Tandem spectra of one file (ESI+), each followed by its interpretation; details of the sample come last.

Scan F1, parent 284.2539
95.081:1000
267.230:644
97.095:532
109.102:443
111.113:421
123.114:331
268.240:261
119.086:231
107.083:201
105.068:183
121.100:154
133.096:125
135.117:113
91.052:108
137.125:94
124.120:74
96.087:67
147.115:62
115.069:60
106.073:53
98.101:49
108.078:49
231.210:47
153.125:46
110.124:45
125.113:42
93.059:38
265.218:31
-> No formula scored well. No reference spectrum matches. It comes off at 21.4 min.

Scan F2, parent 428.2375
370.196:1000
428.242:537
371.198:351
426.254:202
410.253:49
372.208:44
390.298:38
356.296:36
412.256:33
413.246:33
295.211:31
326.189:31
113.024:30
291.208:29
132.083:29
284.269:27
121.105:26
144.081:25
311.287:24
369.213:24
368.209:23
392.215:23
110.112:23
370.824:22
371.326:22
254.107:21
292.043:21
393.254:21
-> Candidate ion formulas, none certain: C24H34N3O2S+ (62% of fragment height). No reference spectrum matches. It comes off at 21.4 min.

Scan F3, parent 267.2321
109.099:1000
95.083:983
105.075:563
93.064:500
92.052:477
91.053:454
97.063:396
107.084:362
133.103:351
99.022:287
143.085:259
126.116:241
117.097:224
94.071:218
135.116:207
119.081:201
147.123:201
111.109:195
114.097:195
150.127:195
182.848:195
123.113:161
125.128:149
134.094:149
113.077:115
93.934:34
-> Ion C17H31O2+, likely [M+H]+ of C17H30O2; structure open. Much of the strong signal is not assigned to this ion. It comes off at 21.4 min.

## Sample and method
Organism or sample type: Bacteria (unidentified marine isolate)
Acquired on: micrOTOF-Q II
Preparation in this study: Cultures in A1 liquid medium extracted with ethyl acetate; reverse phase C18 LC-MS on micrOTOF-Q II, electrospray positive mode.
Medium: A1 liquid medium
Insecticidal activity class: C
Extract: ethyl acetate
Method: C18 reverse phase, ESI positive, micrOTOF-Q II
Material: bacterial culture extract
Project: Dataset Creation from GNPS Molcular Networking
Tags: Marine, Bacteria
